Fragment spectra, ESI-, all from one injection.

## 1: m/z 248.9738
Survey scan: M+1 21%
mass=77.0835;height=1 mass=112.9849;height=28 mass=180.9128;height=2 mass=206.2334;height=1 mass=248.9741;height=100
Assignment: Reads as inorganic or metal-containing ion. Observed at 8.0 min. Energy setting: 25.

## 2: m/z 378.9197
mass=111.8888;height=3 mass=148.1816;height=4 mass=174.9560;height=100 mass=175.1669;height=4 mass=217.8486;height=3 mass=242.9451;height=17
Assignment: Reads as inorganic or metal-containing ion. This scan alone may not settle the call. Observed at 7.9 min. Energy setting: 25.

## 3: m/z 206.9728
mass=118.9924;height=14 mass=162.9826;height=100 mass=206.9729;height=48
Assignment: Reads as inorganic or metal-containing ion. This scan alone may not settle the call. Observed at 8.0 min. Energy setting: 25.

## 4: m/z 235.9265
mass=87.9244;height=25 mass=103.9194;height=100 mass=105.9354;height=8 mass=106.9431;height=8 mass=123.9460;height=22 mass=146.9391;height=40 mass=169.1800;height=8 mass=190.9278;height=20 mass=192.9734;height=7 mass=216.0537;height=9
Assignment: Reads as inorganic or metal-containing ion. Observed at 7.9 min. Energy setting: 25.

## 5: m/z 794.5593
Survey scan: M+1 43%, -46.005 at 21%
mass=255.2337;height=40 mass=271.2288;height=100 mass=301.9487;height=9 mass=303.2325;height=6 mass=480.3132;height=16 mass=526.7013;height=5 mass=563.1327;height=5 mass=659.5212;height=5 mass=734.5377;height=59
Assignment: Losses from the precursor: C2H4O2 to 734.5377. Fragment formulas: 734.5377 C39H77NO9P-, 271.2288 C16H31O3-, 255.2337 C16H31O2-. Best ion formula, uncertain: C41H81NO11P-. Observed at 8.0 min. Energy setting: 25.

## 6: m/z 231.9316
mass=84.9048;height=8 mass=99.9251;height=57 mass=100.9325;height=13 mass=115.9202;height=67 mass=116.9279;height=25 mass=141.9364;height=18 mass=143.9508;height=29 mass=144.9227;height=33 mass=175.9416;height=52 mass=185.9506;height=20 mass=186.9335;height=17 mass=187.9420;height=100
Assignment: Reads as inorganic or metal-containing ion. Observed at 7.9 min. Energy setting: 25.

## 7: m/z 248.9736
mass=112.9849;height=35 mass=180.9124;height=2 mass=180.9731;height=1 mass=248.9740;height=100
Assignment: Reads as inorganic or metal-containing ion. This scan alone may not settle the call. The spectrum may be mixed. Observed at 7.9 min. Energy setting: 25.

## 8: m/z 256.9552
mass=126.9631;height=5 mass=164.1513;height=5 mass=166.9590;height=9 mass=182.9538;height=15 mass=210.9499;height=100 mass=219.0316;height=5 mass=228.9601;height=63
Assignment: Reads as inorganic or metal-containing ion. Observed at 8.1 min. Energy setting: 25.

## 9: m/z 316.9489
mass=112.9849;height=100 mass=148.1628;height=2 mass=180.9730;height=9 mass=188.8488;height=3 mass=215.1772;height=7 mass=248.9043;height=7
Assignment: Reads as inorganic or metal-containing ion. Observed at 7.9 min. Energy setting: 25.

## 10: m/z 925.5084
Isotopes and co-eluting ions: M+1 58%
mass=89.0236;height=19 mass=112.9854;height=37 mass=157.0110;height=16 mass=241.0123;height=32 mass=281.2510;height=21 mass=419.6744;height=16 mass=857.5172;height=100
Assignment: Tentatively the lipid PI 36:4 (C45H79O13P, [M-H+HCOONa]-). This ion alone may not settle the call. Observed at 8.0 min. Energy setting: 25.

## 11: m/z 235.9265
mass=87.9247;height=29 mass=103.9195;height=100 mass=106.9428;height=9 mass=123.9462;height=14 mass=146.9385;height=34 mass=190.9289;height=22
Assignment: Reads as inorganic or metal-containing ion. Observed at 8.0 min. Energy setting: 25.

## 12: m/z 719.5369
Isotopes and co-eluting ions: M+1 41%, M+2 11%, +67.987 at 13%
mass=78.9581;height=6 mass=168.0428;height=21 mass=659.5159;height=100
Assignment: Losses from the precursor: C2H4O2 to 659.5159. Fragment formulas: 659.5159 C36H72N2O6P-, 168.0428 C4H11NO4P-. Likely the lipid SM 32:1;O2 (C37H75N2O6P, [M+HCOO]-). Observed at 7.9 min. Energy setting: 25.

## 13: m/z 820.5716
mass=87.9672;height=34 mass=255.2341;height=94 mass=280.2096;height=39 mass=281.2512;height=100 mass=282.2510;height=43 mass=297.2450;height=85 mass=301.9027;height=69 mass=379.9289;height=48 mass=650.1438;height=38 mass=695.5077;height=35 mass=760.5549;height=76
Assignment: Best ion formula, uncertain: C43H83NO11P-. This scan alone may not settle the call. The spectrum may be mixed. Observed at 8.1 min. Energy setting: 25.

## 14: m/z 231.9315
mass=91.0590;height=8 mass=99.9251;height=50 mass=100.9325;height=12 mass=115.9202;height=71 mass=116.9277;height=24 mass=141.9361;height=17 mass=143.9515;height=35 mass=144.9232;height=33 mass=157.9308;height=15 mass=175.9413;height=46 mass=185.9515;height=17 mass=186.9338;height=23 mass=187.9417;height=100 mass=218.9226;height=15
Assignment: Reads as inorganic or metal-containing ion. Observed at 8.1 min. Energy setting: 25.

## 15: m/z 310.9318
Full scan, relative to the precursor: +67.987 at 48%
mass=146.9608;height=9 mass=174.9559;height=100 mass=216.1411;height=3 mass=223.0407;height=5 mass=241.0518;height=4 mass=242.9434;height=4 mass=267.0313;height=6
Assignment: Reads as inorganic or metal-containing ion. Observed at 7.9 min. Energy setting: 25.

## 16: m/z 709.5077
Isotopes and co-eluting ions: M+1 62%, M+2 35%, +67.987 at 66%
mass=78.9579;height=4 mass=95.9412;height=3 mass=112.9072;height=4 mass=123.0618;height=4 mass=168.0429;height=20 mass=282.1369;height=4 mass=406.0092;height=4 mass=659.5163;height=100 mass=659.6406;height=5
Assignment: Best ion formula, uncertain: C37H75ClN2O6P-. Observed at 7.9 min. Energy setting: 25.

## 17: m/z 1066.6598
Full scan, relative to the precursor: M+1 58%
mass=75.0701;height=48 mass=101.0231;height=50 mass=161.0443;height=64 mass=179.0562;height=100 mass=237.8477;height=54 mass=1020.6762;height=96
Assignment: Composition C53H96NO20-; not identified further. This scan alone may not settle the call. Observed at 8.0 min. Energy setting: 25.

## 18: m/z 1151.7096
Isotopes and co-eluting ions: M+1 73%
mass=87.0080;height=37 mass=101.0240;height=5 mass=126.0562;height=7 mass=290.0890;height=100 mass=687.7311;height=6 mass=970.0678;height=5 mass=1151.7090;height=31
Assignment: Fragment formulas: 290.0890 C11H16NO8-, 126.0562 C6H8NO2-, 101.0240 C4H5O3-. C57H103N2O21-; most likely C57H104N2O21 as [M-H]-. No structure assigned. Likely class: Sphingolipids. Observed at 7.9 min. Energy setting: 25.
Chance of each structure for C57H104N2O21 [M-H]-: GM3 d18:1/16:0, CCCCCCCCCCCCCC=CC(O)C(COC1OC(CO)C(OC2OC(CO)C(O)C(OC3(C(=O)O)CC(O)C(NC(C)=O)C(C(O)C(O)CO)O3)C2O)C(O)C1O)NC(=O)CCCCCCCCCCCCCCC (30%); GM3 d20:1/14:0, CCCCCCCCCCCCCCCC=CC(O)C(COC1OC(CO)C(OC2OC(CO)C(O)C(OC3(C(=O)O)CC(O)C(NC(C)=O)C(C(O)C(O)CO)O3)C2O)C(O)C1O)NC(=O)CCCCCCCCCCCCC (10%); CCCCCCCCCCCCCCC=CC(O)C(COC1OC(CO)C(OC2OC(CO)C(O)C(OC3(C(=O)O)CC(O)C(NC(C)=O)C(C(O)C(O)CO)O3)C2O)C(O)C1O)NC(=O)CCCCCCCCCCCCCC (3%); CCCCCCCCCC=CC(O)C(COC1OC(CO)C(OC2OC(CO)C(O)C(OC3(C(=O)O)CC(O)C(NC(C)=O)C(C(O)C(O)CO)O3)C2O)C(O)C1O)NC(=O)CCCCCCCCCCCCCCCCCCC (3%); something else (54%)

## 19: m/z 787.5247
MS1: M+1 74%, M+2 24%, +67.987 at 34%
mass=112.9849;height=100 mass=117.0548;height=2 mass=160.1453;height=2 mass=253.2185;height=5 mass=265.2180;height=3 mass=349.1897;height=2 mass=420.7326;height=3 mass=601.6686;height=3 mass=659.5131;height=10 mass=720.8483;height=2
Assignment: Composition C39H77N2NaO10P-; not identified further. This ion alone may not settle the call. Observed at 8.0 min. Energy setting: 25.

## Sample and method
Species: Homo sapiens
Instrument: ABI Sciex 6600 TripleTOF
Preparation in this study: Cells washed with PBS, extracted with cold methanol/acetonitrile (1:1), dried, redissolved in acetonitrile/water; HILIC (BEH Amide) with ammonium acetate/hydroxide and acetonitrile gradient; AB Sciex 6600 TripleTOF, positive and negative modes.
This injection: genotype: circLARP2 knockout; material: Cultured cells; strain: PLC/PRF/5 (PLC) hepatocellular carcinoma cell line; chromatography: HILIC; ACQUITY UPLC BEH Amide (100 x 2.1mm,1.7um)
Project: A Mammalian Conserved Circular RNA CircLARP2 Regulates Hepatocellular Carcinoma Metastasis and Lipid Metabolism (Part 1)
